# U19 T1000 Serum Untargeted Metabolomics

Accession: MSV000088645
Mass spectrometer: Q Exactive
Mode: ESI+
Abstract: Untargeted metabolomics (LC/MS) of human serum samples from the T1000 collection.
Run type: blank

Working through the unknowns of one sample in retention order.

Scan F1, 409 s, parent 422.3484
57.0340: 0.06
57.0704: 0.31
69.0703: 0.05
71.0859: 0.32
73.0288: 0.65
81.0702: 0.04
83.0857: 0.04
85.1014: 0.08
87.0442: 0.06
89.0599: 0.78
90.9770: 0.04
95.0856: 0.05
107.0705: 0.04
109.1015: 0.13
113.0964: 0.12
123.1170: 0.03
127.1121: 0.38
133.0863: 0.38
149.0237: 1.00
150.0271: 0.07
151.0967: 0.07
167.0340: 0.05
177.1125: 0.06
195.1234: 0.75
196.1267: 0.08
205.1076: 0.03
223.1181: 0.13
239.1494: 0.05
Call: By mass alone: 151.0967 C6H15O4+, 133.0863 C6H13O3+, 127.1121 C8H15O+, 113.0964 C7H13O+, 109.1015 C8H13+, 89.0599 C4H9O2+, 87.0442 C4H7O2+, 85.1014 C6H13+, 73.0288 C3H5O2+, 71.0859 C5H11+, 57.0704 C4H9+, 57.0340 C3H5O+. Commonly read as 133.0863 (polyethylene glycol unit), 89.0599 (polyethylene glycol unit), though other structures fit.

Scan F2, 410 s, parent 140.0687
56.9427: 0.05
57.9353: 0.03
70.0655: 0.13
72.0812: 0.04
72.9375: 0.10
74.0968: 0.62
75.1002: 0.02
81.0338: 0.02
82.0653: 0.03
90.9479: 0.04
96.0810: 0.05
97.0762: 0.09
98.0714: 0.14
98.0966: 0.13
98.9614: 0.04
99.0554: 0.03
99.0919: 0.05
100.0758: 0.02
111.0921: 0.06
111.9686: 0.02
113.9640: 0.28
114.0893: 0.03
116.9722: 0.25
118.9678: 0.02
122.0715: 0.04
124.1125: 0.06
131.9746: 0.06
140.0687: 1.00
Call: By mass alone: 98.0714 C4H8N3+, 72.0812 C4H10N+, 70.0655 C4H8N+. Commonly read as 70.0655 (proline immonium), though other structures fit.

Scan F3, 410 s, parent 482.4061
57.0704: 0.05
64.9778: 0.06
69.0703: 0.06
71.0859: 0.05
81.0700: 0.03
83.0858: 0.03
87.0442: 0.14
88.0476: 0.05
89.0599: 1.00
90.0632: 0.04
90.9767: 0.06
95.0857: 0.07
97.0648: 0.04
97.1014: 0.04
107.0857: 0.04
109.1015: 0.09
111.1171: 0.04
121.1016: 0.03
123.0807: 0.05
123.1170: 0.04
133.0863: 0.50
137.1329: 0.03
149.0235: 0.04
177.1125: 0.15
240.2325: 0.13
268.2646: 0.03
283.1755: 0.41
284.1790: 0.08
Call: C25H56NO7+; most likely C25H52O7 as [M+NH4]+. No structure assigned. Estimated probability 0.83.
Assigned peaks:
- 283.1755: C12H27O7+
- 240.2325: C15H30NO+
- 123.0807: C8H11O+
- 109.1015: C8H13+
- 95.0857: C7H11+
- 87.0442: C4H7O2+
- 71.0859: C5H11+
- 69.0703: C5H9+
- 57.0704: C4H9+
Structure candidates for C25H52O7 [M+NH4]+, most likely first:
- 0.13 CCCCCCCCCCCCCOCCOCCOCCOCCOCCOCCO
- 0.07 CCCCCCCCCCCC(C)OCCOCCOCCOCCOCCOCCO (in silico)
- 0.80 none of these

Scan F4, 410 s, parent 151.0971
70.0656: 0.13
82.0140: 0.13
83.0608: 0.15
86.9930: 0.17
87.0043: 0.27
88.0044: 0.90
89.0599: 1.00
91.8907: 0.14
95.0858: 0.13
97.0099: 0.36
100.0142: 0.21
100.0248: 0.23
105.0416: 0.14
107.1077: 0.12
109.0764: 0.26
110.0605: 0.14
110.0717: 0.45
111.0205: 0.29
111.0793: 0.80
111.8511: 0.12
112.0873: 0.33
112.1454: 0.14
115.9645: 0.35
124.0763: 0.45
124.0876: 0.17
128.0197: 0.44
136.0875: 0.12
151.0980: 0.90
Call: Precursor loses CO2 to 107.1077. By mass alone: 136.0875 C7H10N3+, 124.0876 C6H10N3+, 112.0873 C5H10N3+, 110.0717 C5H8N3+, 109.0764 C6H9N2+, 89.0599 C4H9O2+, 83.0608 C4H7N2+, 70.0656 C4H8N+. Commonly read as 110.0717 (histidine immonium), 89.0599 (polyethylene glycol unit), though other structures fit.

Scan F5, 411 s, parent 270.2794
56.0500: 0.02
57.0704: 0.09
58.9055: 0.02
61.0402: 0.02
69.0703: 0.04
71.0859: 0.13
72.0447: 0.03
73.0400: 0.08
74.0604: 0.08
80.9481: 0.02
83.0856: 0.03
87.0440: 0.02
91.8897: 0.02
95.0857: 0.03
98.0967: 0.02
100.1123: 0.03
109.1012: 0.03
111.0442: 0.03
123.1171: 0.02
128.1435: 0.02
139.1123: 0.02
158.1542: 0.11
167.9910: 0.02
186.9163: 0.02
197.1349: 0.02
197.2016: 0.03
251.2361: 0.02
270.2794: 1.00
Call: C17H36NO+; most likely C17H35NO as [M+H]+. No structure assigned. Estimated probability 0.73.
Assigned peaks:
- 270.2794: C17H36NO+ precursor
- 158.1542: C9H20NO+
- 139.1123: C9H15O+
- 128.1435: C8H18N+
- 109.1012: C8H13+
- 100.1123: C6H14N+
- 98.0967: C6H12N+
- 95.0857: C7H11+
- 83.0856: C6H11+
- 74.0604: C3H8NO+
- 72.0447: C3H6NO+
- 71.0859: C5H11+
- 69.0703: C5H9+
- 57.0704: C4H9+
- 56.0500: C3H6N+

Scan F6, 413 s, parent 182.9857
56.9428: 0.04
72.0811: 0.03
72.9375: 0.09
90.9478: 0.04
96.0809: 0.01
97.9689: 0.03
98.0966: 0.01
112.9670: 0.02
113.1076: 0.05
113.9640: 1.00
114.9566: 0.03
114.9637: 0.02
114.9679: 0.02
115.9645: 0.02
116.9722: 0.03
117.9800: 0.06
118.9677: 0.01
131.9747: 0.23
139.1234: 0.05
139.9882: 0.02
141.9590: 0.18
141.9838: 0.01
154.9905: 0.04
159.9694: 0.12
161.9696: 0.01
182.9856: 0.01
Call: Likely inorganic or metal-containing ion. Estimated probability 0.80.

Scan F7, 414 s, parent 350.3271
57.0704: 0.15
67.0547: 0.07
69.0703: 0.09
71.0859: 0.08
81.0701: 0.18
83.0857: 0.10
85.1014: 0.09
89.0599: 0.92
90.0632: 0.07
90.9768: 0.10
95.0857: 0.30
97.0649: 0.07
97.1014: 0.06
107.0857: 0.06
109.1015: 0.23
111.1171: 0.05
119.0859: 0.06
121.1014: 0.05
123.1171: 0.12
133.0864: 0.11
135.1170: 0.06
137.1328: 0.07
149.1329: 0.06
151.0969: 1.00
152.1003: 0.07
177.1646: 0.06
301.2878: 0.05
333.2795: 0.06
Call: Tentatively 2-[2-(2-tridecoxyethoxy)ethoxy]ethanol, CCCCCCCCCCCCCOCCOCCOCCO or a related isomer (C19H40O4, [M+NH4]+). Estimated probability 0.51.
Assigned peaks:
- 177.1646: C13H21+
- 151.0969: C6H15O4+
- 149.1329: C11H17+
- 137.1328: C10H17+
- 135.1170: C10H15+
- 119.0859: C9H11+
- 111.1171: C8H15+
- 109.1015: C8H13+
- 107.0857: C8H11+
- 97.1014: C7H13+
- 97.0649: C6H9O+
- 95.0857: C7H11+
- 85.1014: C6H13+
- 83.0857: C6H11+
- 81.0701: C6H9+
- 71.0859: C5H11+
- 69.0703: C5H9+
- 67.0547: C5H7+
- 57.0704: C4H9+
Structure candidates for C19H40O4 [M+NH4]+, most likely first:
- 0.38 2-[2-(2-tridecoxyethoxy)ethoxy]ethanol, CCCCCCCCCCCCCOCCOCCOCCO
- 0.05 2-[2-(2-tridecan-2-yloxyethoxy)ethoxy]ethanol, CCCCCCCCCCCC(C)OCCOCCOCCO
- 0.04 2-[2-[2-(11-methyldodecoxy)ethoxy]ethoxy]ethanol, CC(C)CCCCCCCCCCOCCOCCOCCO
- 0.53 none of these

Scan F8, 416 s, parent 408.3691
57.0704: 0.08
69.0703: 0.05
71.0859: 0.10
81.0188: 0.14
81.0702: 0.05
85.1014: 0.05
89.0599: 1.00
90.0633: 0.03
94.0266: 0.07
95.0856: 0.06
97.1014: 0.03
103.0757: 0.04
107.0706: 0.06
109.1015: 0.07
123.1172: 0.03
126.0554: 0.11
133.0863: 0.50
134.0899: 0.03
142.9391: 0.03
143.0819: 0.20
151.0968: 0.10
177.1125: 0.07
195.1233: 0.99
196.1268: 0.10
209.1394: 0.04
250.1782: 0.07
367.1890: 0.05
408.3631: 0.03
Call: Tentatively 2-[2-[2-(2-tetradecoxyethoxy)ethoxy]ethoxy]ethanol, CCCCCCCCCCCCCCOCCOCCOCCOCCO or a related isomer (C22H46O5, [M+NH4]+). Class: Organooxygen compounds. Estimated probability 0.60.
Assigned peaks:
- 209.1394: C9H21O5+
- 195.1233: C8H19O5+
- 151.0968: C6H15O4+
- 109.1015: C8H13+
- 107.0706: C4H11O3+
- 103.0757: C5H11O2+
- 95.0856: C7H11+
- 85.1014: C6H13+
- 81.0702: C6H9+
- 81.0188: CH5O4+
- 71.0859: C5H11+
- 69.0703: C5H9+
- 57.0704: C4H9+
Structure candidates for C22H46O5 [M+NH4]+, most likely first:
- 0.60 2-[2-[2-(2-tetradecoxyethoxy)ethoxy]ethoxy]ethanol, CCCCCCCCCCCCCCOCCOCCOCCOCCO
- 0.40 none of these

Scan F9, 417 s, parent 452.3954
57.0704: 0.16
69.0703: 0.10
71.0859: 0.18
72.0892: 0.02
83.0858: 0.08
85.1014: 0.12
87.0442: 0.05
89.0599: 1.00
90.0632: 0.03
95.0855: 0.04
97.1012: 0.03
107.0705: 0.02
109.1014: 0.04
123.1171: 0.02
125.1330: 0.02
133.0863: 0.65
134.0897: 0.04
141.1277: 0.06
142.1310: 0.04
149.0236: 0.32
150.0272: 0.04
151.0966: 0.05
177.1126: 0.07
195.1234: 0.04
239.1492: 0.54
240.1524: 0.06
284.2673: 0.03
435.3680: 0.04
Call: Likely CCCCCCCCCCCCCCOCCOCCOCCOCCOCCO or a close isomer (C24H50O6, [M+NH4]+). Class: Organooxygen compounds. Estimated probability 0.72.
Assigned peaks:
- 435.3680: C24H51O6+ loss of NH3
- 239.1492: C10H23O6+
- 195.1234: C8H19O5+
- 151.0966: C6H15O4+
- 141.1277: C9H17O+
- 95.0855: C7H11+
- 87.0442: C4H7O2+
- 85.1014: C6H13+
- 83.0858: C6H11+
- 71.0859: C5H11+
- 69.0703: C5H9+
- 57.0704: C4H9+
Structure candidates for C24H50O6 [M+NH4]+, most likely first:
- 0.72 CCCCCCCCCCCCCCOCCOCCOCCOCCOCCO
- 0.28 none of these

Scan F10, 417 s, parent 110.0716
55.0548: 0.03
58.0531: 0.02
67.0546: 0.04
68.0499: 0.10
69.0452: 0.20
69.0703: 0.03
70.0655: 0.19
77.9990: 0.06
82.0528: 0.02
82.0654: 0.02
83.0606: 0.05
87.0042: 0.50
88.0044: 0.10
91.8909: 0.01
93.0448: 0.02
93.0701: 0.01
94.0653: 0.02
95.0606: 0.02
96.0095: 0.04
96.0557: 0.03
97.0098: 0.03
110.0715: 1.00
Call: The ion is C5H8N3+.

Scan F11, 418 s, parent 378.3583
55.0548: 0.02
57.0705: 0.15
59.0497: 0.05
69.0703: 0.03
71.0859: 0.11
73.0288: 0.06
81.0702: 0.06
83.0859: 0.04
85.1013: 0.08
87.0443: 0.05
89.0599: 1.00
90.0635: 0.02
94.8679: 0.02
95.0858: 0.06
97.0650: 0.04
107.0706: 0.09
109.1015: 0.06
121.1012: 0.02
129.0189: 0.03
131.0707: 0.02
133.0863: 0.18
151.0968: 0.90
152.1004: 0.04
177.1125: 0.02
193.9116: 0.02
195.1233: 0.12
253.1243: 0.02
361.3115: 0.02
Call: Tentatively 2-[2-(2-pentadecoxyethoxy)ethoxy]ethanol, CCCCCCCCCCCCCCCOCCOCCOCCO or a related isomer (C21H44O4, [M+NH4]+). Class: Organooxygen compounds. Estimated probability 0.61.
Assigned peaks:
- 151.0968: C6H15O4+
- 109.1015: C8H13+
- 107.0706: C4H11O3+
- 97.0650: C6H9O+
- 95.0858: C7H11+
- 87.0443: C4H7O2+
- 85.1013: C6H13+
- 83.0859: C6H11+
- 81.0702: C6H9+
- 73.0288: C3H5O2+
- 71.0859: C5H11+
- 59.0497: C3H7O+
- 57.0705: C4H9+
Structure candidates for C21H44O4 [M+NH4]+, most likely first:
- 0.61 2-[2-(2-pentadecoxyethoxy)ethoxy]ethanol, CCCCCCCCCCCCCCCOCCOCCOCCO
- 0.39 none of these

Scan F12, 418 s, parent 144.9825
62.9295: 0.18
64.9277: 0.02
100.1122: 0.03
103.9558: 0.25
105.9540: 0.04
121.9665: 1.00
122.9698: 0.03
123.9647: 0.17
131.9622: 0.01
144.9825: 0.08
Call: Likely inorganic or metal-containing ion. Estimated probability 0.80.

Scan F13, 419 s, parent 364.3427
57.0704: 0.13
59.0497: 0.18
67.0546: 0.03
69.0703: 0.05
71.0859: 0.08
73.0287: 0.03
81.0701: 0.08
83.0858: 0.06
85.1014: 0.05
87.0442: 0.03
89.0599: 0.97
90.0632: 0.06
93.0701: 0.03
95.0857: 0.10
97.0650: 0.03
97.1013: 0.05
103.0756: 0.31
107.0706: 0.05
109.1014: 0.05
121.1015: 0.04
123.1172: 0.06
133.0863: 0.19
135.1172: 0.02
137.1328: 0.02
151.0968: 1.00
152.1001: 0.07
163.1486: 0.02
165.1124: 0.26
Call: Ion formula probably C20H46NO4+. Estimated probability 0.72.
Assigned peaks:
- 165.1124: C7H17O4+
- 151.0968: C6H15O4+
- 109.1014: C8H13+
- 107.0706: C4H11O3+
- 103.0756: C5H11O2+
- 97.1013: C7H13+
- 95.0857: C7H11+
- 85.1014: C6H13+
- 83.0858: C6H11+
- 81.0701: C6H9+
- 71.0859: C5H11+
- 69.0703: C5H9+
- 59.0497: C3H7O+
- 57.0704: C4H9+
Structure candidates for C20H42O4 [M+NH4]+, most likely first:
- 0.44 2-[2-(2-tetradecoxyethoxy)ethoxy]ethanol, CCCCCCCCCCCCCCOCCOCCOCCO
- 0.06 2-[2-(2-tetradecan-2-yloxyethoxy)ethoxy]ethanol, CCCCCCCCCCCCC(C)OCCOCCOCCO
- 0.50 none of these

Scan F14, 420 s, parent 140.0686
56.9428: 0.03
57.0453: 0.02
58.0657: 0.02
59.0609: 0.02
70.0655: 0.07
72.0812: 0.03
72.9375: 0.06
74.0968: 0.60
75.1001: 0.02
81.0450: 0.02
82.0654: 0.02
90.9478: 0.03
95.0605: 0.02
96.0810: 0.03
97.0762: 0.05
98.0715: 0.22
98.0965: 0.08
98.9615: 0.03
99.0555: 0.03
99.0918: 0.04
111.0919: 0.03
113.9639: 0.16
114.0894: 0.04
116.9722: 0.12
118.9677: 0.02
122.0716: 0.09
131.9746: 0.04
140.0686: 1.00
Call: By mass alone: 98.0715 C4H8N3+, 70.0655 C4H8N+.

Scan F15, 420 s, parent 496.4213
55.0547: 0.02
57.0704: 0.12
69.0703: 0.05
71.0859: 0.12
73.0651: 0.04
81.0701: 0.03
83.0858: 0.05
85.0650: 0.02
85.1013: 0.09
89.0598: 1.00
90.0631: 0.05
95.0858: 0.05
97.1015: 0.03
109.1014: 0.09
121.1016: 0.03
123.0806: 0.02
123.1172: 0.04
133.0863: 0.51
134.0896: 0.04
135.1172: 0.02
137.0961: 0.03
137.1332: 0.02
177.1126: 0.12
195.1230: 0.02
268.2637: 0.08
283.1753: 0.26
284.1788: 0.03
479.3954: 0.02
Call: Ion formula probably C26H58NO7+. Estimated probability 0.67.
Assigned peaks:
- 283.1753: C12H27O7+
- 268.2637: C17H34NO+
- 109.1014: C8H13+
- 95.0858: C7H11+
- 85.1013: C6H13+
- 83.0858: C6H11+
- 73.0651: C4H9O+
- 71.0859: C5H11+
- 69.0703: C5H9+
- 57.0704: C4H9+
Structure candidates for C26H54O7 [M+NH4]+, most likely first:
- 0.41 3,6,9,12,15,18-Hexaoxadotriacontan-1-ol, CCCCCCCCCCCCCCOCCOCCOCCOCCOCCOCCO
- 0.59 none of these

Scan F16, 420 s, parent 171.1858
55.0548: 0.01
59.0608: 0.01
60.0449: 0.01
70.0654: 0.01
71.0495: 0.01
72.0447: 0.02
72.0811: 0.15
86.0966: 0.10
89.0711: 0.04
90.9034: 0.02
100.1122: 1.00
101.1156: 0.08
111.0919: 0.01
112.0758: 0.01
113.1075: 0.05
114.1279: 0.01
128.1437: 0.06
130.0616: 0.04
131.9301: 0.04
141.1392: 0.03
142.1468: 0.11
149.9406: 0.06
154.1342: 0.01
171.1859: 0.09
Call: C10H23N2+; most likely C10H22N2 as [M+H]+. No structure assigned. Estimated probability 0.86.
Assigned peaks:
- 171.1859: C10H23N2+ precursor
- 128.1437: C8H18N+ loss of C2H5N
- 113.1075: C6H13N2+ loss of C4H10
- 100.1122: C6H14N+ loss of C4H9N
- 86.0966: C5H12N+ loss of C5H11N
- 72.0811: C4H10N+ loss of C6H13N
Structure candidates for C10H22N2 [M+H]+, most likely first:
- 0.17 N,N,N',N'-tetraethylethene-1,2-diamine, CCN(C=CN(CC)CC)CC
- 0.83 none of these

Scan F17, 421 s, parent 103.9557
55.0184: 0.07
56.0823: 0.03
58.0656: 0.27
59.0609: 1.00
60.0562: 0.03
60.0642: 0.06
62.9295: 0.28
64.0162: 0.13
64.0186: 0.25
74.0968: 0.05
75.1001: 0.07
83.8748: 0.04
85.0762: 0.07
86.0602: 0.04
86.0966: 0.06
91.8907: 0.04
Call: No confident match or formula.

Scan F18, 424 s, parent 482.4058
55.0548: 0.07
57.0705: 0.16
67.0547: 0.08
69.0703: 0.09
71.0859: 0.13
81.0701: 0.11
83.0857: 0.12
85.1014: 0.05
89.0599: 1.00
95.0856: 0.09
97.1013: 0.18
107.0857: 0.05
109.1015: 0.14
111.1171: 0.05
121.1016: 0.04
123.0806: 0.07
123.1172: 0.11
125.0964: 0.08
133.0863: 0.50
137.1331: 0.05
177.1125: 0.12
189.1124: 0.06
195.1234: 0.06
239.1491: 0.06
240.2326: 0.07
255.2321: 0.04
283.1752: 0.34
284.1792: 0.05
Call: C25H56NO7+; most likely C25H52O7 as [M+NH4]+. No structure assigned. Estimated probability 0.82.
Assigned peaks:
- 283.1752: C12H27O7+
- 255.2321: C16H31O2+
- 240.2326: C15H30NO+
- 239.1491: C10H23O6+
- 195.1234: C8H19O5+
- 189.1124: C9H17O4+
- 137.1331: C10H17+
- 125.0964: C8H13O+
- 123.0806: C8H11O+
- 111.1171: C8H15+
- 109.1015: C8H13+
- 107.0857: C8H11+
- 97.1013: C7H13+
- 95.0856: C7H11+
- 85.1014: C6H13+
- 83.0857: C6H11+
- 81.0701: C6H9+
- 71.0859: C5H11+
- 69.0703: C5H9+
- 67.0547: C5H7+
- 57.0705: C4H9+
- 55.0548: C4H7+
Structure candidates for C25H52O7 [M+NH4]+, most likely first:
- 0.13 CCCCCCCCCCCCCOCCOCCOCCOCCOCCOCCO
- 0.07 CCCCCCCCCCCC(C)OCCOCCOCCOCCOCCOCCO (in silico)
- 0.80 none of these

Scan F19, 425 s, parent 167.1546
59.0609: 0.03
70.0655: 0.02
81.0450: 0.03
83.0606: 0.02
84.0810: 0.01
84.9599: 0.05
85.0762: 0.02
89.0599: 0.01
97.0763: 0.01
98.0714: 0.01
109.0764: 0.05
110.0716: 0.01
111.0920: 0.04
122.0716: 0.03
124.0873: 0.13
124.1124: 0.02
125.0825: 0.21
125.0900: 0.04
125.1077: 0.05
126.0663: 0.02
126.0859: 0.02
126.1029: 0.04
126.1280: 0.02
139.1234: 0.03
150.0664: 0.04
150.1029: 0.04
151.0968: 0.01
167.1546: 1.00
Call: Ion formula probably C10H19N2+. May be an in-source fragment.
